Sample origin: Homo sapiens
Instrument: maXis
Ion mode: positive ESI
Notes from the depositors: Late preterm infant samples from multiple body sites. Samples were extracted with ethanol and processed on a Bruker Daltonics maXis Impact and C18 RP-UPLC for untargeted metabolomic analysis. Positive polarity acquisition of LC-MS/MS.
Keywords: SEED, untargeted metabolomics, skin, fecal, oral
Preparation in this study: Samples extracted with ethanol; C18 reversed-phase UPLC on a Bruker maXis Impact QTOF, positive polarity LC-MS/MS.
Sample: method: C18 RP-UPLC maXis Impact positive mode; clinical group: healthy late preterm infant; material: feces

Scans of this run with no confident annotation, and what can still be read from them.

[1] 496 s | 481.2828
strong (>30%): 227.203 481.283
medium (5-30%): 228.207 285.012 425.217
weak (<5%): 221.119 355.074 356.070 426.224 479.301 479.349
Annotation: Best ion formula, uncertain: C32H37N2O2+. A better scan would help confirm this. (p = 0.69).
Annotated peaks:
- 227.203: C14H27O2+
- 481.283: precursor
Possible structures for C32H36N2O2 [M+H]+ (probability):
- 0.06 4-[4-(4-butoxyanilino)phenyl]-N-(4-butoxyphenyl)aniline, CCCCOc1ccc(Nc2ccc(-c3ccc(Nc4ccc(OCCCC)cc4)cc3)cc2)cc1
- 0.05 CCCCn1c2cc3c(=O)c4c(C)cc(C)cc4n(CCCC)c3cc2c(=O)c2c(C)cc(C)cc21
- 0.03 2,5,9-tributyl-12H-quinolino[2,3-b]acridine-7,14-dione, CCCCc1ccc2[nH]c3cc4c(=O)c5cc(CCCC)ccc5n(CCCC)c4cc3c(=O)c2c1
- 0.86 other

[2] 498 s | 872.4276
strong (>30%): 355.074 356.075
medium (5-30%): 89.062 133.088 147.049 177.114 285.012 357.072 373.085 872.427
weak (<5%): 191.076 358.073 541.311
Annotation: Reads as siloxane background ion. A better scan would help confirm this. (p = 0.93)

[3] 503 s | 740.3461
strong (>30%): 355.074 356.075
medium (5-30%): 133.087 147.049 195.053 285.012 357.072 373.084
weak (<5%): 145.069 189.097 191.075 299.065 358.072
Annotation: Reads as siloxane background ion. A better scan would help confirm this. (p = 0.93)

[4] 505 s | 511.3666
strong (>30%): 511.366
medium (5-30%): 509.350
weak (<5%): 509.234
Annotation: Best ion formula, uncertain: C29H51O7+. Another ion of the same compound would help confirm this.

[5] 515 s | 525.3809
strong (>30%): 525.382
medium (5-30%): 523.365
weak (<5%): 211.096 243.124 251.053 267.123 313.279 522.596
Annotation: Best ion formula, uncertain: C28H54NaO7+. A better scan would help confirm this.

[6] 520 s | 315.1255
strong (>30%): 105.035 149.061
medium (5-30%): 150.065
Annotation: Likely Diethylene glycol dibenzoate, O=C(OCCOCCOC(=O)c1ccccc1)c1ccccc1 or a close isomer (C18H18O5, [M+H]+). (p = 0.89).
Annotated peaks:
- 105.035: C7H5O+
- 149.061: C9H9O2+
Possible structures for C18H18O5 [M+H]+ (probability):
- 0.45 Diethylene glycol dibenzoate, O=C(OCCOCCOC(=O)c1ccccc1)c1ccccc1
- 0.55 other

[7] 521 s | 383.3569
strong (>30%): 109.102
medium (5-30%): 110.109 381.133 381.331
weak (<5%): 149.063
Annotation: C24H47O3+; most likely C24H46O3 as [M+H]+. No structure assigned. (p = 0.80).
Annotated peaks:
- 109.102: C8H13+

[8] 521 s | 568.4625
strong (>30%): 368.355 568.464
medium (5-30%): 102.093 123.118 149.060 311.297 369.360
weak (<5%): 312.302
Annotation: C33H62NO6+; most likely C33H61NO6 as [M+H]+. No structure assigned. (p = 0.88).
Annotated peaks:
- 102.093: C5H12NO+
- 123.118: C9H15+
- 149.060: C9H9O2+
- 311.297: C20H39O2+
- 368.355: C23H46NO2+
- 568.464: precursor
Possible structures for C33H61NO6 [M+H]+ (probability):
- 0.22 CCCCCCCCCCCCCCCCCC(=O)OCCN1C(C)(C)CC(OC(=O)CCC(=O)O)CC1(C)C (in silico)
- 0.78 other

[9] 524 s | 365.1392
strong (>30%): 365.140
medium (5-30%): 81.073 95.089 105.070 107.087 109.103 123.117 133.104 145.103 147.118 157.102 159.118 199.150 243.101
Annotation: Best ion formula, uncertain: C22H21O5+. (p = 0.68).
Annotated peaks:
- 105.070: C8H9+
- 107.087: C8H11+
- 109.103: C8H13+
- 133.104: C10H13+
- 145.103: C11H13+
- 147.118: C11H15+
- 157.102: C12H13+
- 159.118: C12H15+
- 243.101: C15H15O3+
- 365.140: precursor

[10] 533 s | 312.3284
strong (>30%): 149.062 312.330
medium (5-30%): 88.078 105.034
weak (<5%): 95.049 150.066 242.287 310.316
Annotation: Best ion formula, uncertain: C20H42NO+. A better scan would help confirm this.

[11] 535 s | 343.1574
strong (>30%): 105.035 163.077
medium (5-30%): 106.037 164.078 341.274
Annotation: [M+H]+ of C20H22O5; a weak lead is Di(propylene glycol) dibenzoate, CC(COCC(C)OC(=O)c1ccccc1)OC(=O)c1ccccc1 or something close to it. A better scan would help confirm this. (p = 0.55).
Annotated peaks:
- 105.035: C7H5O+
- 163.077: C10H11O2+
Possible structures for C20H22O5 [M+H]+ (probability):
- 0.40 Di(propylene glycol) dibenzoate, CC(COCC(C)OC(=O)c1ccccc1)OC(=O)c1ccccc1
- 0.18 3-(3-benzoyloxypropoxy)propyl benzoate, O=C(OCCCOCCCOC(=O)c1ccccc1)c1ccccc1
- 0.12 2-(2-benzoyloxypropoxy)propyl benzoate, CC(COC(=O)c1ccccc1)OCC(C)OC(=O)c1ccccc1
- 0.07 3-(2-benzoyloxypropoxy)propyl benzoate, CC(COCCCOC(=O)c1ccccc1)OC(=O)c1ccccc1
- 0.23 other

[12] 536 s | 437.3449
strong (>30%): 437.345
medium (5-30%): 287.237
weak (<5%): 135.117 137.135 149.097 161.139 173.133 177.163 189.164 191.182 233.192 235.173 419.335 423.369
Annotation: Best ion formula, uncertain: C30H45O2+. (p = 0.57).
Annotated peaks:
- 135.117: C10H15+
- 137.135: C10H17+
- 149.097: C10H13O+
- 173.133: C13H17+
- 177.163: C13H21+
- 189.164: C14H21+
- 191.182: C14H23+
- 233.192: C16H25O+
- 235.173: C15H23O2+
- 287.237: C20H31O+
- 419.335: C30H43O+ (H2O lost)
- 437.345: precursor

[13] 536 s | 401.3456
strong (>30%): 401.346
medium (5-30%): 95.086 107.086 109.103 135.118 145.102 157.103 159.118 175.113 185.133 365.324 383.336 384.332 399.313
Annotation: C27H45O2+; most likely C27H44O2 as [M+H]+. No structure assigned. Class: Steroids and steroid derivatives. A better scan would help confirm this. (p = 0.79).
Annotated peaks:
- 95.086: C7H11+
- 107.086: C8H11+
- 109.103: C8H13+
- 135.118: C10H15+
- 145.102: C11H13+
- 157.103: C12H13+
- 159.118: C12H15+
- 175.113: C12H15O+
- 185.133: C14H17+
- 365.324: C27H41+ (2 H2O lost)
- 383.336: C27H43O+ (H2O lost)
- 401.346: precursor
Possible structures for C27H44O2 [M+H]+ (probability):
- 0.43 7-Oxocholesterol, CC(C)CCCC(C)C1CCC2C3C(=O)C=C4CC(O)CCC4(C)C3CCC12C
- 0.14 5.alpha.Cholest-7-ene-3.beta.ol-6-one, CC(C)CCCC(C)C1CCC2C3=CC(=O)C4CC(O)CCC4(C)C3CCC21C
- 0.08 alfacalcidol, C=C1C(=CC=C2CCCC3(C)C2CCC3C(C)CCCC(C)C)CC(O)CC1O
- 0.05 CCCCCCCCC1CCC2C3C(=O)C=C4CC(O)CCC4(C)C3CCC12C
- 0.05 CC(C)CCCC(C)C1CCC2C3CC(=O)C4C(=O)CCCC4(C)C3CCC12C
- 0.25 other

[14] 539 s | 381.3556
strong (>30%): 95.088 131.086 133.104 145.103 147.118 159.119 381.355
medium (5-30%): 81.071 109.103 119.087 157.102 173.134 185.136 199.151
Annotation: C28H45+; most likely C28H48O2 as [M+H-2H2O]+. No structure assigned. (p = 0.72).
Annotated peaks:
- 81.071: C6H9+
- 109.103: C8H13+
- 119.087: C9H11+
- 131.086: C10H11+
- 133.104: C10H13+
- 145.103: C11H13+
- 147.118: C11H15+
- 157.102: C12H13+
- 159.119: C12H15+
- 173.134: C13H17+
- 185.136: C14H17+
- 199.151: C15H19+
- 381.355: precursor

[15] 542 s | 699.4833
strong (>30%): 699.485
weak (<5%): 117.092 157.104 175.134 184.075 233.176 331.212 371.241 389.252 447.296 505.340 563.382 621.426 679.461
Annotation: Best ion formula, uncertain: C38H69NO8P+. What was isolated is the M+1 isotope of that ion.

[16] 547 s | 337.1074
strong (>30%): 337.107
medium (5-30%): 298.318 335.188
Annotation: Best ion formula, uncertain: C18H18NaO5+. A better scan would help confirm this.

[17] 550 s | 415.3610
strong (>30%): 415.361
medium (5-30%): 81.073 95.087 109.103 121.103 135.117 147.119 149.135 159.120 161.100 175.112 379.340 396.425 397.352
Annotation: C28H47O2+; most likely C28H46O2 as [M+H]+. No structure assigned. (p = 0.89).
Annotated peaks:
- 95.087: C7H11+
- 109.103: C8H13+
- 121.103: C9H13+
- 135.117: C10H15+
- 147.119: C11H15+
- 175.112: C12H15O+
- 379.340: C28H43+ (2 H2O lost)
- 397.352: C28H45O+ (H2O lost)
- 415.361: precursor
Possible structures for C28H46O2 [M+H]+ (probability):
- 0.14 CC(C)C(C)CCC(C)C1CCC2C3C(C=O)=C4CC(O)CCC4(C)C3CCC12C
- 0.08 7-Ketocampesterol, CC(C)C(C)CCC(C)C1CCC2C3C(=O)C=C4CC(O)CCC4(C)C3CCC12C
- 0.05 CC(CCCC(C)(C)C)C1CCC2C3C(=O)C=C4CC(O)CCC4(C)C3CCC12C
- 0.05 CCC(CCCC1CCC2C3C(=O)C=C4CC(O)CCC4(C)C3CCC12C)C(C)C
- 0.68 other

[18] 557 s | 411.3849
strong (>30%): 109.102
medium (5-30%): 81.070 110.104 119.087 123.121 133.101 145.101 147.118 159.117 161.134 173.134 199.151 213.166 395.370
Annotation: C26H51O3+; most likely C26H50O3 as [M+H]+. No structure assigned. A better scan would help confirm this. (p = 0.86).
Annotated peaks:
- 81.070: C6H9+
- 109.102: C8H13+
- 119.087: C9H11+
- 133.101: C10H13+
- 145.101: C11H13+
- 147.118: C11H15+
- 159.117: C12H15+
- 161.134: C12H17+
- 173.134: C13H17+

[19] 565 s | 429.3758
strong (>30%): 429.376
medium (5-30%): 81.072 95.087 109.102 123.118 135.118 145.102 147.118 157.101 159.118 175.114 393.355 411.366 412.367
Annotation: [M+H]+ of C29H48O2; a weak lead is CCC(CCC(C)C1CCC2C3C(=O)C=C4CC(O)CCC4(C)C3CCC12C)C(C)C or something close to it. Class: Steroids and steroid derivatives. (p = 0.51).
Annotated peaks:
- 81.072: C6H9+
- 95.087: C7H11+
- 109.102: C8H13+
- 123.118: C9H15+
- 135.118: C10H15+
- 145.102: C11H13+
- 147.118: C11H15+
- 157.101: C12H13+
- 159.118: C12H15+
- 175.114: C12H15O+
- 393.355: C29H45+ (2 H2O lost)
- 411.366: C29H47O+ (H2O lost)
- 429.376: precursor
Possible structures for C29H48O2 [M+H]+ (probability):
- 0.35 CCC(CCC(C)C1CCC2C3C(=O)C=C4CC(O)CCC4(C)C3CCC12C)C(C)C
- 0.07 CCC(CCC(C)C1CCC2C3C(C=O)=C4CC(O)CCC4(C)C3CCC12C)C(C)C
- 0.05 Stigmastane-3,6-dione, CCC(CCC(C)C1CCC2C3CC(=O)C4CC(=O)CCC4(C)C3CCC12C)C(C)C
- 0.53 other

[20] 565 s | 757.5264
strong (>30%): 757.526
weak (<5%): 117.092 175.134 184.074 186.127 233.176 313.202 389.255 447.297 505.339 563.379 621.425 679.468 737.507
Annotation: Best ion formula, uncertain: C42H75N2NaO6P+. Another ion of the same compound would help confirm this. (p = 0.85).
Annotated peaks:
- 117.092: C6H13O2+
- 175.134: C9H19O3+
- 757.526: precursor

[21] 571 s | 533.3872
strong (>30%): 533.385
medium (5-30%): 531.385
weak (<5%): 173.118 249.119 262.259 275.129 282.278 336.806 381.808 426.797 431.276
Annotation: Best ion formula, uncertain: C30H54NaO6+. Another ion of the same compound would help confirm this.

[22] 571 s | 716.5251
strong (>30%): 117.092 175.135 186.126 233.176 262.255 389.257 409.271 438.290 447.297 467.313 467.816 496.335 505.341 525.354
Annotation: Tentatively the lipid PE 34:2 (C39H74NO8P, [M+H]+). A better scan would help confirm this. (p = 0.67).
Annotated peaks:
- 117.092: C6H13O2+
- 175.135: C9H19O3+
- 233.176: C12H25O4+
- 262.255: C18H32N+
- 409.271: C20H42O6P+
- 467.313: C23H48O7P+
- 525.354: C26H54O8P+

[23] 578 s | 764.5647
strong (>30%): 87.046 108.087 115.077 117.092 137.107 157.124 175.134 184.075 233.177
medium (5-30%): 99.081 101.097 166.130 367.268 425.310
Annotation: Tentatively the lipid PC O-36:6 (C44H78NO7P, [M+H]+). A better scan would help confirm this. (p = 0.66).
Annotated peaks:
- 87.046: C4H7O2+
- 99.081: C6H11O+
- 101.097: C6H13O+
- 115.077: C6H11O2+
- 117.092: C6H13O2+
- 157.124: C9H17O2+
- 175.134: C9H19O3+
- 233.177: C12H25O4+
- 425.310: C28H41O3+

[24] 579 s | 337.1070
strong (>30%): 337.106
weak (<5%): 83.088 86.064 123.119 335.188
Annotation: Best ion formula, uncertain: C18H18NaO5+. A better scan would help confirm this.

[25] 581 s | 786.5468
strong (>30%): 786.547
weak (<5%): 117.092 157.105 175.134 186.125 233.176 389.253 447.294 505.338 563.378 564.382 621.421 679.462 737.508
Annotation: Tentatively the lipid PC O-36:6 (C44H78NO7P, [M+Na]+). Another ion of the same compound would help confirm this. (p = 0.69).
Annotated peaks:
- 117.092: C6H13O2+
- 175.134: C9H19O3+
- 186.125: C11H17NNa+
- 233.176: C12H25O4+
- 786.547: precursor

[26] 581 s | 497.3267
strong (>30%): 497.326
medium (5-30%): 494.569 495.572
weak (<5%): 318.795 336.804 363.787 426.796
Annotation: Composition C29H46NaO5+; not identified further. Another ion of the same compound would help confirm this.

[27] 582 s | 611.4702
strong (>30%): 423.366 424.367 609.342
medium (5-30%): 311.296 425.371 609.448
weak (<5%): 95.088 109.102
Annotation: C39H63O5+; most likely C39H62O5 as [M+H]+. No structure assigned. Class: Prenol lipids. (p = 0.87).
Annotated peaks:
- 311.296: C20H39O2+
- 423.366: C30H47O+

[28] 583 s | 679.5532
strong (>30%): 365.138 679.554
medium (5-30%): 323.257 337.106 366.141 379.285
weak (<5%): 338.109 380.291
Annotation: Best ion formula, uncertain: C39H76NaO7+. Another ion of the same compound would help confirm this.

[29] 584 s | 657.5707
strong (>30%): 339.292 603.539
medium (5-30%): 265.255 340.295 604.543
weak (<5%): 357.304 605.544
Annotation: Best ion formula, uncertain: C39H77O7+.
Annotated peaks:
- 265.255: C18H33O+
- 339.292: C21H39O3+
- 603.539: C39H71O4+ (3 H2O lost)
